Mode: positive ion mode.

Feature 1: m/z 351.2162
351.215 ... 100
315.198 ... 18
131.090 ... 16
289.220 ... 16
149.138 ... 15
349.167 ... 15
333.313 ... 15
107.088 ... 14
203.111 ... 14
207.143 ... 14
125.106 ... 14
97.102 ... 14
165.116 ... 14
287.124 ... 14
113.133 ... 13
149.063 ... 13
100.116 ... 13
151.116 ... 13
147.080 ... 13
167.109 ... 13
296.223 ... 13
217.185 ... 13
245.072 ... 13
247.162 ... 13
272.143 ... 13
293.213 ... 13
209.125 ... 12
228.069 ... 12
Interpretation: Ion formula probably C18H32NaO5+. This ion alone may not settle the call. Much of the strong signal is not assigned to this ion. tR 4.4 min.

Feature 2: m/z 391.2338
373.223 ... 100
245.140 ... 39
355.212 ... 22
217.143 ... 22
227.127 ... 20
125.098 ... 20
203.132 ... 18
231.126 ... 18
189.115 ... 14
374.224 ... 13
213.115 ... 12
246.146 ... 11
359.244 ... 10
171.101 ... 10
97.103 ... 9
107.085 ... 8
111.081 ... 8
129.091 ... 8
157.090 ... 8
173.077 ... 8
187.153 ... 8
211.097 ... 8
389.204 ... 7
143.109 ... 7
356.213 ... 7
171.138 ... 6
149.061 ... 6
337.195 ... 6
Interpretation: Ion formula probably C19H35O8+. tR 4.0 min.
Annotated peaks: m/z 97.103 C7H13+; m/z 107.085 C8H11+; m/z 111.081 C7H11O+; m/z 125.098 C8H13O+; m/z 129.091 C7H13O2+; m/z 143.109 C8H15O2+; m/z 149.061 C9H9O2+; m/z 171.138 C10H19O2+; m/z 189.115 C9H17O4+; m/z 211.097 C11H15O4+; m/z 213.115 C11H17O4+; m/z 217.143 C11H21O4+; m/z 231.126 C11H19O5+; m/z 245.140 C12H21O5+; m/z 355.212 C19H31O6+ loss of 2 H2O; m/z 373.223 C19H33O7+ loss of H2O

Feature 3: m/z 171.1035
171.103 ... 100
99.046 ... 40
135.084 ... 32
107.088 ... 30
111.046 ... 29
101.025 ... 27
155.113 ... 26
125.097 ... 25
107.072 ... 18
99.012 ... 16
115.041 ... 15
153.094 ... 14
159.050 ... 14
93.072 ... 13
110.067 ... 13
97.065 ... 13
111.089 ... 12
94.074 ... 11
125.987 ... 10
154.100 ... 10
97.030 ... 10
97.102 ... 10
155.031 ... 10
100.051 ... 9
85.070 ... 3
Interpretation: Ion formula probably C9H15O3+. tR 4.1 min.
Annotated peaks: m/z 93.072 C7H9+ loss of C2H6O3; m/z 97.030 C5H5O2+ loss of C4H10O; m/z 97.065 C6H9O+ loss of C3H6O2; m/z 97.102 C7H13+ loss of C2H2O3; m/z 99.046 C5H7O2+ loss of C4H8O; m/z 101.025 C4H5O3+ loss of C5H10; m/z 107.072 C4H11O3+ loss of C5H4; m/z 111.046 C6H7O2+ loss of C3H8O; m/z 115.041 C5H7O3+ loss of C4H8; m/z 125.097 C8H13O+ loss of CH2O2; m/z 171.103 C9H15O3+ precursor
Ranked candidates for C9H14O3 [M+H]+: 3a-ethyl-4,5,6,7a-tetrahydro-3H-furo[2,3-b]pyran-2-one, CCC12CCCOC1OC(=O)C2: 5%; 4-propyl-3,3a,4,6a-tetrahydro-2H-furo[2,3-b]furan-5-one, CCCC1C(=O)OC2OCCC21: 4%; 5-[(1R)-1-hydroxybutyl]-3-methylideneoxolan-2-one, C=C1CC(C(O)CCC)OC1=O: 4%; none of these: 87%

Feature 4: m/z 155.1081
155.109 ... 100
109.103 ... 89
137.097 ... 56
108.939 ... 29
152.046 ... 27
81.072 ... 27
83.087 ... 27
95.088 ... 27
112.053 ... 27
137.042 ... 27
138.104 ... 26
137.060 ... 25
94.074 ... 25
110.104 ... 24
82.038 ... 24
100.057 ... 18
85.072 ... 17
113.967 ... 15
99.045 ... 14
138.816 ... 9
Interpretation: Ion formula C9H15O2+; adduct and structure open. tR 4.3 min.

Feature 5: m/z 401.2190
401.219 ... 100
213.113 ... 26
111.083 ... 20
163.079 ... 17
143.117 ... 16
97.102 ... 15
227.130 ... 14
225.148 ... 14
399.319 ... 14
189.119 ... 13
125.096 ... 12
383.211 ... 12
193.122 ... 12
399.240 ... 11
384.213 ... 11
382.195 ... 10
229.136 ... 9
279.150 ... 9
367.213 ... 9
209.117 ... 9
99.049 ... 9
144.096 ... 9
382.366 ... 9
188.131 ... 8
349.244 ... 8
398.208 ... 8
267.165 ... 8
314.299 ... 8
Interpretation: Ion formula probably C20H33O8+. This ion alone may not settle the call. tR 4.1 min.

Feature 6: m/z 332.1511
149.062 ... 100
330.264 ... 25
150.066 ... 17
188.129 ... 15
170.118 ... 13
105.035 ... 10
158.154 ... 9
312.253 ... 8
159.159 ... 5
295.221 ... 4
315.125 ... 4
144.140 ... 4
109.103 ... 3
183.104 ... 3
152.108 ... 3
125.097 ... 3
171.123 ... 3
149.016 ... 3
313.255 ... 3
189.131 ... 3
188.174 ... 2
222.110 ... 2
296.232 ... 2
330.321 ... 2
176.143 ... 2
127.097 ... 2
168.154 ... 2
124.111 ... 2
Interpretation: Ion formula probably C18H22NO5+. tR 4.0 min.
Annotated peaks: m/z 105.035 C7H5O+; m/z 149.062 C9H9O2+; m/z 170.118 C9H16NO2+; m/z 315.125 C18H19O5+ loss of NH3
Ranked candidates for C18H18O5 [M+NH4]+: Diethylene glycol dibenzoate, O=C(OCCOCCOC(=O)c1ccccc1)c1ccccc1: 15%; none of these: 85%

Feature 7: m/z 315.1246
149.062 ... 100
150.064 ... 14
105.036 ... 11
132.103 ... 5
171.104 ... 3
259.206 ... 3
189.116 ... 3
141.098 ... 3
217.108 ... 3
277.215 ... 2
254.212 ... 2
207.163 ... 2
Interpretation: Likely Diethylene glycol dibenzoate, O=C(OCCOCCOC(=O)c1ccccc1)c1ccccc1 (C18H18O5, [M+H]+). This scan alone may not settle the call. tR 4.4 min.
Annotated peaks: m/z 149.062 C9H9O2+
Ranked candidates for C18H18O5 [M+H]+: Diethylene glycol dibenzoate, O=C(OCCOCCOC(=O)c1ccccc1)c1ccccc1: 80%; none of these: 20%

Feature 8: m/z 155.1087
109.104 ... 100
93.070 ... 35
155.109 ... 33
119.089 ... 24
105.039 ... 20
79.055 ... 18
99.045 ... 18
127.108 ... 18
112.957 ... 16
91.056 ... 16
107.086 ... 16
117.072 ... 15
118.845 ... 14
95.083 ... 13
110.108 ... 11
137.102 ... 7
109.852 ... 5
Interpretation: Likely formula C9H14O2 ([M+H]+, ion C9H15O2+). tR 4.2 min.

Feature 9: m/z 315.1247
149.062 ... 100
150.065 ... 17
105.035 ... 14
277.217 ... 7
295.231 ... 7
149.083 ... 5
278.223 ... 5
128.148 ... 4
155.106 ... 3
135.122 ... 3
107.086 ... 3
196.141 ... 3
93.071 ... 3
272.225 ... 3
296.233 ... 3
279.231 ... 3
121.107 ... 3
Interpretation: [M+H]+ of C18H18O5; a weak lead is Diethylene glycol dibenzoate, O=C(OCCOCCOC(=O)c1ccccc1)c1ccccc1 or something close to it. This scan alone may not settle the call. tR 4.2 min.
Annotated peaks: m/z 105.035 C7H5O+; m/z 149.062 C9H9O2+; m/z 149.083 C6H13O4+
Ranked candidates for C18H18O5 [M+H]+: Diethylene glycol dibenzoate, O=C(OCCOCCOC(=O)c1ccccc1)c1ccccc1: 35%; none of these: 65%

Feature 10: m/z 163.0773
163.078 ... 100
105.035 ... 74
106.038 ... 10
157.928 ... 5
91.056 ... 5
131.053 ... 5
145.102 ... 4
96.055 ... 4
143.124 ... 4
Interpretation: Ion formula C10H11O2+; adduct and structure open. This scan alone may not settle the call. tR 4.0 min.
Annotated peaks: m/z 91.056 C7H7+ loss of C3H4O2; m/z 105.035 C7H5O+ loss of C3H6O; m/z 163.078 C10H11O2+ precursor
Ranked candidates for C10H10O2 [M+H]+: Benzoylacetone, CC(=O)CC(=O)c1ccccc1: 26%; Allyl benzoate, C=CCOC(=O)c1ccccc1: 13%; none of these: 61%

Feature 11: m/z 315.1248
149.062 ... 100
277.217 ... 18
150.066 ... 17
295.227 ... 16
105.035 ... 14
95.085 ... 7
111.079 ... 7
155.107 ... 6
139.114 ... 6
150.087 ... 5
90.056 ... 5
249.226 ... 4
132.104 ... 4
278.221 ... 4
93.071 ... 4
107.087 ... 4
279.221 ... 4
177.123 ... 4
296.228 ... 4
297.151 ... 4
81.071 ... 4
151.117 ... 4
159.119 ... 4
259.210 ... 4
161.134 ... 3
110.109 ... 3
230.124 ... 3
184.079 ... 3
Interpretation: Ion formula probably C18H19O5+. tR 4.2 min.
Annotated peaks: m/z 93.071 C7H9+; m/z 95.085 C7H11+; m/z 105.035 C7H5O+; m/z 107.087 C8H11+; m/z 149.062 C9H9O2+
Ranked candidates for C18H18O5 [M+H]+: Diethylene glycol dibenzoate, O=C(OCCOCCOC(=O)c1ccccc1)c1ccccc1: 40%; none of these: 60%

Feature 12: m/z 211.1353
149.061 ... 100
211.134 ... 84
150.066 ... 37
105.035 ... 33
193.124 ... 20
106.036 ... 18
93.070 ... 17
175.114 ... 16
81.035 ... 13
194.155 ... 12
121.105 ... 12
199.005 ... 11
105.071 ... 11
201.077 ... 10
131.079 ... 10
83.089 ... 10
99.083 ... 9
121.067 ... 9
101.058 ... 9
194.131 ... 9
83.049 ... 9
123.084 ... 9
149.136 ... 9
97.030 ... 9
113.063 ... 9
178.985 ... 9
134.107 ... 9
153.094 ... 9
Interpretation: Ion formula probably C12H19O3+. tR 4.4 min.
Annotated peaks: m/z 81.035 C5H5O+; m/z 83.049 C5H7O+; m/z 93.070 C7H9+; m/z 97.030 C5H5O2+; m/z 99.083 C6H11O+; m/z 105.035 C7H5O+; m/z 105.071 C8H9+; m/z 121.067 C8H9O+ loss of C4H10O2; m/z 149.061 C9H9O2+ loss of C3H10O; m/z 175.114 C12H15O+ loss of 2 H2O; m/z 193.124 C12H17O2+ loss of H2O; m/z 211.134 C12H19O3+ precursor

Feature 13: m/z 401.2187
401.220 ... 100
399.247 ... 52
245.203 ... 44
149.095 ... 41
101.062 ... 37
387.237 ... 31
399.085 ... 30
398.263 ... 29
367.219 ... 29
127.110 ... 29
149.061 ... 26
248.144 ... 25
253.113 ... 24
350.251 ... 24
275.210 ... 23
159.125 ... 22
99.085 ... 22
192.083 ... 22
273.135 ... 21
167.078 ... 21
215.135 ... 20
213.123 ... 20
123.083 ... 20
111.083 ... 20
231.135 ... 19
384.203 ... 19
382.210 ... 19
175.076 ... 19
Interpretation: Ion formula C20H33O8+; adduct and structure open. This ion alone may not settle the call. Much of the strong signal is not assigned to this ion. tR 4.2 min.

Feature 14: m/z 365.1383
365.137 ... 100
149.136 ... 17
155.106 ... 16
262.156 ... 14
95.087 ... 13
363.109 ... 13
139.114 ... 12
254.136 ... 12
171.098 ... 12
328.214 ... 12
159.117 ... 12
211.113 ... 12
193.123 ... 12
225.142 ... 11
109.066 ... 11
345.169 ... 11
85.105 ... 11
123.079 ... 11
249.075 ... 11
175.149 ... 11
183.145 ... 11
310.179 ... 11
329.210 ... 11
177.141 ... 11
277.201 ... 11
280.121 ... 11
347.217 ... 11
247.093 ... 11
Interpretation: Ion formula C20H22NaO5+; adduct and structure open. This ion alone may not settle the call. tR 4.3 min.

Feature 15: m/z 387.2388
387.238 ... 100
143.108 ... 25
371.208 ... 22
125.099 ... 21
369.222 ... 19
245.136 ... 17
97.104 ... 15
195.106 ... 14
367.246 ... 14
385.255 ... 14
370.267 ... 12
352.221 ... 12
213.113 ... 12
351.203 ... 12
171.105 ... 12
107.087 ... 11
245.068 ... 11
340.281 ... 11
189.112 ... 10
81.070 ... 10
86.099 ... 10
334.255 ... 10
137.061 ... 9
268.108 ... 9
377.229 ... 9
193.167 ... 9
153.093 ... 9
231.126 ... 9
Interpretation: Ion formula C20H35O7+; adduct and structure open. This ion alone may not settle the call. tR 4.2 min.

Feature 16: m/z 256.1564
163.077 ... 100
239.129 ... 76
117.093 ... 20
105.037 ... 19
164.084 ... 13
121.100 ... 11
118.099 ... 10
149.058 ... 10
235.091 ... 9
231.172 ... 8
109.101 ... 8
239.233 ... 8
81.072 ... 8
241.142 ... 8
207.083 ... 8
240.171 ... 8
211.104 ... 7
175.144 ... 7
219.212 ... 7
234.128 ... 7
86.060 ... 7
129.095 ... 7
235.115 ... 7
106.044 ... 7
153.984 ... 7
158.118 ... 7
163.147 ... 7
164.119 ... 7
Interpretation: Ion formula probably C13H22NO4+. tR 4.1 min.
Annotated peaks: m/z 81.072 C6H9+; m/z 86.060 C4H8NO+; m/z 109.101 C8H13+; m/z 117.093 C6H13O2+; m/z 158.118 C8H16NO2+ loss of C5H6O2; m/z 163.077 C10H11O2+ loss of C3H11NO2; m/z 239.129 C13H19O4+ loss of NH3

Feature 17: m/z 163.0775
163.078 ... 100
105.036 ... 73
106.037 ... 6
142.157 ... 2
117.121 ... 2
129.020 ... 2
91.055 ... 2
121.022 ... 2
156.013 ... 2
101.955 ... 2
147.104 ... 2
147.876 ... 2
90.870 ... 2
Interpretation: Ion formula C10H11O2+; adduct and structure open. This scan alone may not settle the call. tR 4.0 min.
Annotated peaks: m/z 105.036 C7H5O+ loss of C3H6O; m/z 163.078 C10H11O2+ precursor
Ranked candidates for C10H10O2 [M+H]+: Benzoylacetone, CC(=O)CC(=O)c1ccccc1: 26%; Allyl benzoate, C=CCOC(=O)c1ccccc1: 13%; none of these: 61%

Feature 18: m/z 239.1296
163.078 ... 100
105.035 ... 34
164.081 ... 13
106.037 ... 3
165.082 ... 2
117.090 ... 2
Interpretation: Likely formula C13H18O4 ([M+H]+, ion C13H19O4+). Class: Benzene and substituted derivatives. This scan alone may not settle the call. tR 4.0 min.
Annotated peaks: m/z 105.035 C7H5O+; m/z 163.078 C10H11O2+ loss of C3H8O2
Ranked candidates for C13H18O4 [M+H]+: 1-(2-hydroxypropoxy)propan-2-yl benzoate, CC(O)COCC(C)OC(=O)c1ccccc1: 17%; 1-(1-hydroxypropan-2-yloxy)propan-2-yl benzoate, CC(CO)OCC(C)OC(=O)c1ccccc1: 8%; 2-(2-hydroxypropoxy)propyl benzoate, CC(O)COC(C)COC(=O)c1ccccc1: 8%; 3-(3-hydroxypropoxy)propyl benzoate, O=C(OCCCOCCCO)c1ccccc1: 5%; 2-(1-hydroxypropan-2-yloxy)propyl benzoate, CC(CO)OC(C)COC(=O)c1ccccc1: 4%; none of these: 58%

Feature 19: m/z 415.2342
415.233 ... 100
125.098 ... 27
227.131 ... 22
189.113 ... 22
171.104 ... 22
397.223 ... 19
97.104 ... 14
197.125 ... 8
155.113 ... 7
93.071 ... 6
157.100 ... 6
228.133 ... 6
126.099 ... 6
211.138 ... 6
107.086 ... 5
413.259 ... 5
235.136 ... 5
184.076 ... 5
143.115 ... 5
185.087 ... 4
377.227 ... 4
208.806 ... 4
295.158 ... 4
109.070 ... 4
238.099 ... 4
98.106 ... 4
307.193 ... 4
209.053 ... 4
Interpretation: Ion formula probably C21H35O8+. Possibly formed in the source. tR 4.3 min.
Annotated peaks: m/z 93.071 C7H9+; m/z 107.086 C8H11+; m/z 125.098 C8H13O+; m/z 171.104 C9H15O3+; m/z 189.113 C9H17O4+; m/z 227.131 C12H19O4+; m/z 235.136 C14H19O3+; m/z 295.158 C16H23O5+; m/z 307.193 C18H27O4+; m/z 397.223 C21H33O7+ loss of H2O; m/z 415.233 C21H35O8+ precursor

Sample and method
Sample origin: Homo sapiens
Instrument: maXis
Preparation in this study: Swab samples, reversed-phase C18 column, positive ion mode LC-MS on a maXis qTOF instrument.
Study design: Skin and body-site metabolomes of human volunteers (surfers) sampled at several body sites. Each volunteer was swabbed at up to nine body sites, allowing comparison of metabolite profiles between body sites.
Method: C18 column, positive mode, maXis
Material: skin swab, head
Dataset: Surferbiome Morocco
MassIVE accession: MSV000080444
